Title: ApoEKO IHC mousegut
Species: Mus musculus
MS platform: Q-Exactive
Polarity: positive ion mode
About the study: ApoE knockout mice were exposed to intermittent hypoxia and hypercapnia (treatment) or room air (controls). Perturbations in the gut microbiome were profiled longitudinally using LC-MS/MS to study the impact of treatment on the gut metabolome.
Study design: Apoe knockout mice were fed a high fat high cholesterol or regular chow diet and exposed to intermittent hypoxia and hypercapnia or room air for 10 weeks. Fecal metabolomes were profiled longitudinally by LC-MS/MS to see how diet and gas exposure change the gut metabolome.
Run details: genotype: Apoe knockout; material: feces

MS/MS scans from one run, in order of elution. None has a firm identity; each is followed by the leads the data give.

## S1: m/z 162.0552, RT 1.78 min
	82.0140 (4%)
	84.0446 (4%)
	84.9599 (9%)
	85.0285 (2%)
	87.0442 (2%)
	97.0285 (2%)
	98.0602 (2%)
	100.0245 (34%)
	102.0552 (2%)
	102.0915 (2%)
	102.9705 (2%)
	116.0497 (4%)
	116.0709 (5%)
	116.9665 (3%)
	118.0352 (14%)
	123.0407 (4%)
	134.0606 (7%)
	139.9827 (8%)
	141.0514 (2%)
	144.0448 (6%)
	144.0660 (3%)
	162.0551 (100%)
Ion C9H8NO2+, likely [M+H]+ of C9H7NO2; structure open.

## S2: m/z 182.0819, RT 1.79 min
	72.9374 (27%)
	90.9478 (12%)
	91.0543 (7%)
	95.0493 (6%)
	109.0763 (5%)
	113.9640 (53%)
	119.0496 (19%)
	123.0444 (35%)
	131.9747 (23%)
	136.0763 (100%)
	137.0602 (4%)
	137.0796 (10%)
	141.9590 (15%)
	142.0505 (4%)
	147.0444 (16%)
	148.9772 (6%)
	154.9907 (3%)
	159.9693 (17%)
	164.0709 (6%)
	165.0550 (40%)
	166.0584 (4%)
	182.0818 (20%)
[M+H]+ of C9H11NO3; probably Tyrosine, NC(Cc1ccc(O)cc1)C(=O)O or a near isomer. Likely class: Carboxylic acids and derivatives. Estimated probability 0.88.
Peak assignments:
- 91.0543 = C7H7+ (C2H5NO3 lost)
- 95.0493 = C6H7O+ (C3H5NO2 lost)
- 119.0496 = C8H7O+ (CH5NO2 lost)
- 123.0444 = C7H7O2+ (C2H5NO lost)
- 136.0763 = C8H10NO+ (CH2O2 lost)
- 142.0505 = C6H8NO3+ (C3H4 lost)
- 147.0444 = C9H7O2+ (H2O + NH3 lost)
- 164.0709 = C9H10NO2+ (H2O lost)
- 165.0550 = C9H9O3+ (NH3 lost)
- 182.0818 = precursor
Possible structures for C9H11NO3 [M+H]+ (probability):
- Tyrosine, NC(Cc1ccc(O)cc1)C(=O)O: 46%
- other: 54%

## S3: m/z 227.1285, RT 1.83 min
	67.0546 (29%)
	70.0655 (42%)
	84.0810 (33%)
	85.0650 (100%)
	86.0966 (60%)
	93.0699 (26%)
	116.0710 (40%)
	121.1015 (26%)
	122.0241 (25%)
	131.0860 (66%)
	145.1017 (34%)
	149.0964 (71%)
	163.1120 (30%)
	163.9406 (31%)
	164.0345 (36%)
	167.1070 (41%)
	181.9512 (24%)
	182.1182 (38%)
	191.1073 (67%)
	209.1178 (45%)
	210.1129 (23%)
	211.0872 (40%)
Neutral losses: H2O to 209.1178, 2 H2O to 191.1073, C2H4O2 to 167.1070, CH2O2 + H2O to 163.1120. Small ions: 163.1120 C11H15O+, 149.0964 C10H13O+, 93.0699 C7H9+, 86.0966 C5H12N+, 85.0650 C5H9O+, 84.0810 C5H10N+, 70.0655 C4H8N+, 67.0546 C5H7+. Often a marker: 86.0966 (leucine or isoleucine immonium), 84.0810 (lysine or pipecolate immonium), 70.0655 (proline immonium); isomers are possible.

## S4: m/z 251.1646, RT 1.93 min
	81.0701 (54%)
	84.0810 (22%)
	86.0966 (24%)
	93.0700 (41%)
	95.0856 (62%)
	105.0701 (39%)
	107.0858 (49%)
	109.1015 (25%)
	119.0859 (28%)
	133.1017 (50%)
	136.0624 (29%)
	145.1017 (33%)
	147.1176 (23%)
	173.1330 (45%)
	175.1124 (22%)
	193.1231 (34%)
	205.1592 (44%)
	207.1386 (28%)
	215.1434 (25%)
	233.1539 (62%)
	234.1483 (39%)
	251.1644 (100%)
Neutral losses: H2O to 233.1539, 2 H2O to 215.1434, CH2O2 to 205.1592. Small ions: 173.1330 C13H17+, 147.1176 C11H15+, 145.1017 C11H13+, 133.1017 C10H13+, 119.0859 C9H11+, 109.1015 C8H13+, 107.0858 C8H11+, 105.0701 C8H9+, 95.0856 C7H11+, 93.0700 C7H9+, 86.0966 C5H12N+, 84.0810 C5H10N+, 81.0701 C6H9+. Often a marker: 86.0966 (leucine or isoleucine immonium), 84.0810 (lysine or pipecolate immonium); isomers are possible.

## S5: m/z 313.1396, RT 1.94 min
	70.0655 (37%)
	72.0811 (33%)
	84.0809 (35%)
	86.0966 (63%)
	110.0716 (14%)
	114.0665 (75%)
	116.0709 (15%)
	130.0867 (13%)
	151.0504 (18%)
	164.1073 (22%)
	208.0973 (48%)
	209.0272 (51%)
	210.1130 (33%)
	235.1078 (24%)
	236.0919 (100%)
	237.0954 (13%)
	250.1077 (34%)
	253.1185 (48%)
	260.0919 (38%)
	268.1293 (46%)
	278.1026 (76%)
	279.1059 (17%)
Best ion formula, uncertain: C14H21N2O6+. Estimated probability 0.76.
Peak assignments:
- 70.0655 = C4H8N+
- 72.0811 = C4H10N+
- 84.0809 = C5H10N+
- 86.0966 = C5H12N+
- 130.0867 = C6H12NO2+
- 151.0504 = C7H7N2O2+
- 164.1073 = C10H14NO+
- 208.0973 = C11H14NO3+
- 210.1130 = C11H16NO3+
- 235.1078 = C12H15N2O3+ (C2H6O3 lost)
- 236.0919 = C12H14NO4+ (C2H7NO2 lost)
- 250.1077 = C13H16NO4+ (CH5NO2 lost)
- 253.1185 = C12H17N2O4+ (C2H4O2 lost)
- 260.0919 = C14H14NO4+ (2 H2O + NH3 lost)
- 278.1026 = C14H16NO5+ (H2O + NH3 lost)

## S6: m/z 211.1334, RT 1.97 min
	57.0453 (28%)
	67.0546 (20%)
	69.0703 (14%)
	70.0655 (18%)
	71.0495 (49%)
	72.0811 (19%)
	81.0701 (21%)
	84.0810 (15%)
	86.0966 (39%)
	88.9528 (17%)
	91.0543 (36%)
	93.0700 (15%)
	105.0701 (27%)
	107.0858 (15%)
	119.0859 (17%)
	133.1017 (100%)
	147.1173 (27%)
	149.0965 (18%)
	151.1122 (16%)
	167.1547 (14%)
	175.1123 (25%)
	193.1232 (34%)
Neutral losses: H2O to 193.1232, 2 H2O to 175.1123, C2H4O2 to 151.1122, CH2O2 + H2O to 147.1173. Small ions: 151.1122 C10H15O+, 149.0965 C10H13O+, 147.1173 C11H15+, 133.1017 C10H13+, 119.0859 C9H11+, 107.0858 C8H11+, 105.0701 C8H9+, 93.0700 C7H9+, 91.0543 C7H7+, 86.0966 C5H12N+, 81.0701 C6H9+, 72.0811 C4H10N+, 71.0495 C4H7O+, 69.0703 C5H9+, 67.0546 C5H7+. Often a marker: 91.0543 (benzyl or tropylium), 86.0966 (leucine or isoleucine immonium); isomers are possible.

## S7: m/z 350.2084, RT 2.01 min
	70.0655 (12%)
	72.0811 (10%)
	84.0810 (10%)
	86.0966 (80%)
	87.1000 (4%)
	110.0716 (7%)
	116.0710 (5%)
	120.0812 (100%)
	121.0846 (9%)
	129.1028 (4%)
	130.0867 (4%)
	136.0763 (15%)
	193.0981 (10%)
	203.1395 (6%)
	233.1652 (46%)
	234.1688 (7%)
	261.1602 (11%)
[M+H]+ of C18H27N3O4; a weak lead is Phe-Ile-Ala, CCC(C)C(NC(=O)C(N)Cc1ccccc1)C(=O)NC(C)C(=O)O or something close to it. Likely class: Polypeptides. Estimated probability 0.52.
Peak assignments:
- 70.0655 = C4H8N+
- 72.0811 = C4H10N+
- 84.0810 = C5H10N+
- 86.0966 = C5H12N+
- 110.0716 = C5H8N3+
- 116.0710 = C5H10NO2+
- 120.0812 = C8H10N+
- 130.0867 = C6H12NO2+
- 136.0763 = C8H10NO+
- 193.0981 = C10H13N2O2+
- 203.1395 = C9H19N2O3+
- 233.1652 = C14H21N2O+
- 261.1602 = C15H21N2O2+ (C3H7NO2 lost)
Possible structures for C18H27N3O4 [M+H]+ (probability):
- Phe-Ile-Ala, CCC(C)C(NC(=O)C(N)Cc1ccccc1)C(=O)NC(C)C(=O)O: 6%
- Leu-Phe-Ala, CC(C)CC(N)C(=O)NC(Cc1ccccc1)C(=O)NC(C)C(=O)O: 6%
- Ile-Phe-Ala, CCC(C)C(N)C(=O)NC(Cc1ccccc1)C(=O)NC(C)C(=O)O: 4%
- Phe-Ala-Ile, CCC(C)C(NC(=O)C(C)NC(=O)C(N)Cc1ccccc1)C(=O)O: 3%
- other: 81%

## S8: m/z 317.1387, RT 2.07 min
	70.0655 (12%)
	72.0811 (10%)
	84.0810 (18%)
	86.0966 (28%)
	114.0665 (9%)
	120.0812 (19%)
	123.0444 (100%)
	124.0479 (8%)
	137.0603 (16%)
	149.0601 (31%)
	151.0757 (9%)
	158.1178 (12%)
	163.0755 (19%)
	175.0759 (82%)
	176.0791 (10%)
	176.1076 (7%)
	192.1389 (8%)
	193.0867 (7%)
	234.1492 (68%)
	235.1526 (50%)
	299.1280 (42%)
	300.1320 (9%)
Neutral losses: H2O to 299.1280. Small ions: 158.1178 C8H16NO2+, 151.0757 C9H11O2+, 137.0603 C8H9O2+, 123.0444 C7H7O2+, 120.0812 C8H10N+, 114.0665 C4H8N3O+, 86.0966 C5H12N+, 84.0810 C5H10N+, 72.0811 C4H10N+, 70.0655 C4H8N+. Often a marker: 120.0812 (phenylalanine immonium), 86.0966 (leucine or isoleucine immonium), 84.0810 (lysine or pipecolate immonium); isomers are possible.

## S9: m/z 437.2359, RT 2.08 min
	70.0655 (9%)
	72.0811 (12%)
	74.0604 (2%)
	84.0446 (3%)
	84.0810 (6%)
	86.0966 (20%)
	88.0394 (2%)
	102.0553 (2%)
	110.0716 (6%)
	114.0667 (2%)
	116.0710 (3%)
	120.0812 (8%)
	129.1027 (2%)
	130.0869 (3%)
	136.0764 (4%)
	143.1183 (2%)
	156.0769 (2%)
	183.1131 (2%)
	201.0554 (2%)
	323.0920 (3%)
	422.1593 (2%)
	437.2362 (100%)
Small ions: 156.0769 C6H10N3O2+, 143.1183 C7H15N2O+, 136.0764 C8H10NO+, 130.0869 C6H12NO2+, 129.1027 C6H13N2O+, 120.0812 C8H10N+, 116.0710 C5H10NO2+, 114.0667 C4H8N3O+, 110.0716 C5H8N3+, 102.0553 C4H8NO2+, 88.0394 C3H6NO2+, 86.0966 C5H12N+, 84.0810 C5H10N+, 84.0446 C4H6NO+, 74.0604 C3H8NO+, 72.0811 C4H10N+, 70.0655 C4H8N+. Often a marker: 136.0764 (tyrosine immonium), 120.0812 (phenylalanine immonium), 110.0716 (histidine immonium); isomers are possible. Tentative formulas, best first: C16H33N6O8+, score 0.17.

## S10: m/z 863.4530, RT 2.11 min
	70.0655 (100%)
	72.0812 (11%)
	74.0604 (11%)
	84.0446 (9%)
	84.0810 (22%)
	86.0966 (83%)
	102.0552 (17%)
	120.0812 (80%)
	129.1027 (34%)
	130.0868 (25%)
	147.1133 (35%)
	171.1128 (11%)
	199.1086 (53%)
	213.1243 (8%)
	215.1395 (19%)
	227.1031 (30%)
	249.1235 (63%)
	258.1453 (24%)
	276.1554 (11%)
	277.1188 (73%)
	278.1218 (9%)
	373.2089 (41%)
Small ions: 171.1128 C8H15N2O2+, 147.1133 C6H15N2O2+, 130.0868 C6H12NO2+, 129.1027 C6H13N2O+, 120.0812 C8H10N+, 102.0552 C4H8NO2+, 86.0966 C5H12N+, 84.0810 C5H10N+, 84.0446 C4H6NO+, 74.0604 C3H8NO+, 72.0812 C4H10N+, 70.0655 C4H8N+. Often a marker: 120.0812 (phenylalanine immonium), 86.0966 (leucine or isoleucine immonium), 84.0810 (lysine or pipecolate immonium); isomers are possible.

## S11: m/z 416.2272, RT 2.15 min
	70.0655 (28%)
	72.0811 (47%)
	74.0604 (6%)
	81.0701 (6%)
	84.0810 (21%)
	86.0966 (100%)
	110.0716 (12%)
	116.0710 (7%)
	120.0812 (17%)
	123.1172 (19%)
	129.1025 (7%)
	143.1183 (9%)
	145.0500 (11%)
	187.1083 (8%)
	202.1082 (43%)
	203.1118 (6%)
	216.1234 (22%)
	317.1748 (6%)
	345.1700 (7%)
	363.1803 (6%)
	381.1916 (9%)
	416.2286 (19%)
Small ions: 145.0500 C6H9O4+, 143.1183 C7H15N2O+, 129.1025 C6H13N2O+, 123.1172 C9H15+, 120.0812 C8H10N+, 116.0710 C5H10NO2+, 110.0716 C5H8N3+, 86.0966 C5H12N+, 84.0810 C5H10N+, 81.0701 C6H9+, 74.0604 C3H8NO+, 72.0811 C4H10N+, 70.0655 C4H8N+. Often a marker: 120.0812 (phenylalanine immonium), 86.0966 (leucine or isoleucine immonium), 84.0810 (lysine or pipecolate immonium); isomers are possible. Tentative formulas, best first: C20H34NO8+, score 0.24.

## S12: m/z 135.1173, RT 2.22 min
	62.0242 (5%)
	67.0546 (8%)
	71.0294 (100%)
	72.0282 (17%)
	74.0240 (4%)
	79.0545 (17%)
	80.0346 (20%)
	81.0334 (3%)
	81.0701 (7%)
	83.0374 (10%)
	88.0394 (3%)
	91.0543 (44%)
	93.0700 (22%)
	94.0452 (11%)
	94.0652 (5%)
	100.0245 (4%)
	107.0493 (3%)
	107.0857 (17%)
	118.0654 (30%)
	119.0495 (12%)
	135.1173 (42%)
Composition C10H15+; not identified further. Some main peaks are unassigned, so the spectrum may be mixed.

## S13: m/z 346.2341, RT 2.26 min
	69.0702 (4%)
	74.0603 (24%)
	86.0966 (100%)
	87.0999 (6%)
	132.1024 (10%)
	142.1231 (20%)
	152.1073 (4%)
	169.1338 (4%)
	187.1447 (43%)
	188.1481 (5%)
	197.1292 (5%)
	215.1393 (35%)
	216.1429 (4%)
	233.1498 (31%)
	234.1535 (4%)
[M+H]+ of C16H31N3O5; a weak lead is Thr-Leu-Ile, CCC(C)C(NC(=O)C(CC(C)C)NC(=O)C(N)C(C)O)C(=O)O or something close to it. Estimated probability 0.52.
Peak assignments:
- 74.0603 = C3H8NO+
- 86.0966 = C5H12N+
- 132.1024 = C6H14NO2+
- 142.1231 = C8H16NO+
- 187.1447 = C9H19N2O2+
- 197.1292 = C10H17N2O2+
- 215.1393 = C10H19N2O3+
- 233.1498 = C10H21N2O4+
Possible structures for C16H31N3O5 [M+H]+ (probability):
- Thr-Ile-Ile, CCC(C)C(NC(=O)C(NC(=O)C(N)C(C)O)C(C)CC)C(=O)O: 13%
- Thr-Ile-Leu, CCC(C)C(NC(=O)C(N)C(C)O)C(=O)NC(CC(C)C)C(=O)O: 7%
- Thr-Leu-Ile, CCC(C)C(NC(=O)C(CC(C)C)NC(=O)C(N)C(C)O)C(=O)O: 5%
- other: 75%

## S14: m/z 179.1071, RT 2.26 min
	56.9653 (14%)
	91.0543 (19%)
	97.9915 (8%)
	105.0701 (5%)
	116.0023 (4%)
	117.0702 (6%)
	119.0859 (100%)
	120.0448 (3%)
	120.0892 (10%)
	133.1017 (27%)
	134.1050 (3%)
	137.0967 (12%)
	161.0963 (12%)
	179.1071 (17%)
Ion C11H15O2+, likely [M+H]+ of C11H14O2; structure open. Estimated probability 0.77.
Peak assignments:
- 91.0543 = C7H7+ (C4H8O2 lost)
- 105.0701 = C8H9+ (C3H6O2 lost)
- 117.0702 = C9H9+ (C2H6O2 lost)
- 119.0859 = C9H11+ (C2H4O2 lost)
- 133.1017 = C10H13+ (CH2O2 lost)
- 137.0967 = C9H13O+ (C2H2O lost)
- 161.0963 = C11H13O+ (H2O lost)
- 179.1071 = precursor

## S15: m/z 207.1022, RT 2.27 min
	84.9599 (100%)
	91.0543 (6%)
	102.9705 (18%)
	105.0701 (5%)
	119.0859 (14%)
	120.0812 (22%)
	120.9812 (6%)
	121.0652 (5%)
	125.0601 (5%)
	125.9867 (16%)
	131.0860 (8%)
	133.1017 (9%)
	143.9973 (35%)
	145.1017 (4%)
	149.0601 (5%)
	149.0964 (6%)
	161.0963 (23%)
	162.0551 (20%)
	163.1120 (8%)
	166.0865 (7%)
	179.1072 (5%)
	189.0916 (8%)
Neutral losses: CH2O2 to 161.0963. Small ions: 163.1120 C11H15O+, 149.0964 C10H13O+, 133.1017 C10H13+, 131.0860 C10H11+, 125.0601 C7H9O2+, 119.0859 C9H11+, 105.0701 C8H9+, 91.0543 C7H7+.

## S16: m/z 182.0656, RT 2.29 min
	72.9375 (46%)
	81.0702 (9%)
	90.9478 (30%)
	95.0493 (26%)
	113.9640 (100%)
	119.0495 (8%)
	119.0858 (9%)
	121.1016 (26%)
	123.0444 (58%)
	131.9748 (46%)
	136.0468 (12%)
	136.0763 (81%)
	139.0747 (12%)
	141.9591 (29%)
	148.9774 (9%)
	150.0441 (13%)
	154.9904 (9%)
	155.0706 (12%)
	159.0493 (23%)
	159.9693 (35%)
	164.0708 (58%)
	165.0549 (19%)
Small ions: 136.0763 C8H10NO+, 119.0858 C9H11+, 81.0702 C6H9+. Often a marker: 136.0763 (tyrosine immonium); isomers are possible.

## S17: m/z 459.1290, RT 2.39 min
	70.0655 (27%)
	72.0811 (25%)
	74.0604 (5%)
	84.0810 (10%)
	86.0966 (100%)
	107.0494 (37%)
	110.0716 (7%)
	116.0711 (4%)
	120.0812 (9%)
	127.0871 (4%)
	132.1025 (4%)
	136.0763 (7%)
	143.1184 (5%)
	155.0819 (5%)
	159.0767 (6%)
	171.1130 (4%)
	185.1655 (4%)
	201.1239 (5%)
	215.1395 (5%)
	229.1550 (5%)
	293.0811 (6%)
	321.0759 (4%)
Small ions: 159.0767 C6H11N2O3+, 155.0819 C7H11N2O2+, 143.1184 C7H15N2O+, 136.0763 C8H10NO+, 120.0812 C8H10N+, 110.0716 C5H8N3+, 107.0494 C7H7O+, 86.0966 C5H12N+, 84.0810 C5H10N+, 74.0604 C3H8NO+, 72.0811 C4H10N+, 70.0655 C4H8N+. Often a marker: 86.0966 (leucine or isoleucine immonium), 70.0655 (proline immonium); isomers are possible.

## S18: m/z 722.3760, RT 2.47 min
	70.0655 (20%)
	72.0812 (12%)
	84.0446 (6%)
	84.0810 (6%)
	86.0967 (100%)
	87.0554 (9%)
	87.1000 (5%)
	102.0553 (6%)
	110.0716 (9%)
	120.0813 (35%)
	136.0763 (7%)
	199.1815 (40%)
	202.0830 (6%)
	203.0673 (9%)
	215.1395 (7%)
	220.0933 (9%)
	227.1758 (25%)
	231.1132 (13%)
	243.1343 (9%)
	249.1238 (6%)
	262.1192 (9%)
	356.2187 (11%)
Small ions: 136.0763 C8H10NO+, 120.0813 C8H10N+, 110.0716 C5H8N3+, 102.0553 C4H8NO2+, 87.0554 C3H7N2O+, 86.0967 C5H12N+, 84.0810 C5H10N+, 84.0446 C4H6NO+, 72.0812 C4H10N+, 70.0655 C4H8N+. Often a marker: 120.0813 (phenylalanine immonium), 86.0967 (leucine or isoleucine immonium), 70.0655 (proline immonium); isomers are possible. Tentative formulas, best first: C38H52N5O9+, score 0.12.

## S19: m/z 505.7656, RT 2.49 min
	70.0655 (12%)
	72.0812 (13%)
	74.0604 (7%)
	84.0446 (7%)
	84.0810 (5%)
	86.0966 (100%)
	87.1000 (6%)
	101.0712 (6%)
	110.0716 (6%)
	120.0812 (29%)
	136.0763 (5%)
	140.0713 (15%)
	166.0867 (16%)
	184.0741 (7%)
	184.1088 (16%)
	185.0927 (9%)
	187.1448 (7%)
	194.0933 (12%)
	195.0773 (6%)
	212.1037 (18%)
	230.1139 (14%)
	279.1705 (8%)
Small ions: 166.0867 C9H12NO2+, 140.0713 C7H10NO2+, 136.0763 C8H10NO+, 120.0812 C8H10N+, 110.0716 C5H8N3+, 101.0712 C4H9N2O+, 86.0966 C5H12N+, 84.0810 C5H10N+, 84.0446 C4H6NO+, 74.0604 C3H8NO+, 72.0812 C4H10N+, 70.0655 C4H8N+. Often a marker: 120.0812 (phenylalanine immonium); isomers are possible.

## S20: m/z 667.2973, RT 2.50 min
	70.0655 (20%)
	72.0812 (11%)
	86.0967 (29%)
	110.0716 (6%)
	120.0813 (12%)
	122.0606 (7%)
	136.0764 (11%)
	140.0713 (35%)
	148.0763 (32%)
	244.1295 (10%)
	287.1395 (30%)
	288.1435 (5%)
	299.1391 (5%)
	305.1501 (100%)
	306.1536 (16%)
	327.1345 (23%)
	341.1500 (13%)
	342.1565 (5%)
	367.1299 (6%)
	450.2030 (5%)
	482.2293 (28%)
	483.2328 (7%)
Ion C34H43N4O10+, likely [M+H]+ of C34H42N4O10; structure open. Estimated probability 0.75.
Peak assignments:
- 70.0655 = C4H8N+
- 72.0812 = C4H10N+
- 86.0967 = C5H12N+
- 110.0716 = C5H8N3+
- 120.0813 = C8H10N+
- 122.0606 = C7H8NO+
- 136.0764 = C8H10NO+
- 140.0713 = C7H10NO2+
- 148.0763 = C9H10NO+
- 244.1295 = C10H18N3O4+
- 287.1395 = C16H19N2O3+
- 299.1391 = C17H19N2O3+
- 305.1501 = C16H21N2O4+
- 327.1345 = C18H19N2O4+
- 341.1500 = C19H21N2O4+
- 342.1565 = C16H24NO7+
- 367.1299 = C20H19N2O5+
- 450.2030 = C25H28N3O5+
- 482.2293 = C26H32N3O6+
Possible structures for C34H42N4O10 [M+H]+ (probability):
- COC(=O)C1C(=O)c2c([nH]c(CC3NC(=O)C(C)=C3CCO)c2C)C1c1[nH]c(CC2NC(=O)C(C(O)CO)=C2C)c(C)c1CCC(=O)O (in silico): 7%
- Cc1c(C=O)[nH]c(Cc2[nH]c3c(c2C)C(=O)C(C(=O)O)C3c2[nH]c(CC3NC(=O)C(C(O)CO)C3C)c(C)c2CCC(=O)O)c1CCO (in silico): 3%
- other: 90%

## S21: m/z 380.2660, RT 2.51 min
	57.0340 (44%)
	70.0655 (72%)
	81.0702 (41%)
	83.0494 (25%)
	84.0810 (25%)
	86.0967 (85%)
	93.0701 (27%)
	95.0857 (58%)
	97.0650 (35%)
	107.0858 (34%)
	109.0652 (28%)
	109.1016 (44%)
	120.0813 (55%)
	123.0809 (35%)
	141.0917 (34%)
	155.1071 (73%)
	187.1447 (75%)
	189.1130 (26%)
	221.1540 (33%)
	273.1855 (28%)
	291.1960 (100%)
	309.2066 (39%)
Best ion formula, uncertain: C18H38NO7+. Estimated probability 0.78.
Peak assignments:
- 57.0340 = C3H5O+
- 81.0702 = C6H9+
- 83.0494 = C5H7O+
- 93.0701 = C7H9+
- 95.0857 = C7H11+
- 97.0650 = C6H9O+
- 107.0858 = C8H11+
- 109.0652 = C7H9O+
- 109.1016 = C8H13+
- 123.0809 = C8H11O+
- 141.0917 = C8H13O2+
- 155.1071 = C9H15O2+
- 189.1130 = C9H17O4+
- 291.1960 = C18H27O3+ (H11NO4 lost)
- 309.2066 = C18H29O4+ (H9NO3 lost)

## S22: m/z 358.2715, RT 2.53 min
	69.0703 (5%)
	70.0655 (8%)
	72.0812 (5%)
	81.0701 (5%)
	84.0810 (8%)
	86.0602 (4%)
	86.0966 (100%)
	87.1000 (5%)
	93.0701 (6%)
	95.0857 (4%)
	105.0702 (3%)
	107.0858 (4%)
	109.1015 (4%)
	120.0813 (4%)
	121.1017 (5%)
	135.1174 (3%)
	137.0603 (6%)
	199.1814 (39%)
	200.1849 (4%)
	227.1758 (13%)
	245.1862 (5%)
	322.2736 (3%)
Ion C18H36N3O4+, likely [M+H]+ of C18H35N3O4; structure open. Estimated probability 0.93.
Peak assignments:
- 69.0703 = C5H9+
- 70.0655 = C4H8N+
- 72.0812 = C4H10N+
- 81.0701 = C6H9+
- 84.0810 = C5H10N+
- 86.0602 = C4H8NO+
- 86.0966 = C5H12N+
- 93.0701 = C7H9+
- 95.0857 = C7H11+
- 107.0858 = C8H11+
- 137.0603 = C8H9O2+
- 199.1814 = C11H23N2O+
- 227.1758 = C12H23N2O2+
- 245.1862 = C12H25N2O3+
Possible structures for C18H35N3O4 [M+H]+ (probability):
- Leu-leu-leu, CC(C)CC(N)C(=O)NC(CC(C)C)C(=O)NC(CC(C)C)C(=O)O: 15%
- Ile-Ile-Ile, CCC(C)C(N)C(=O)NC(C(=O)NC(C(=O)O)C(C)CC)C(C)CC: 4%
- other: 81%
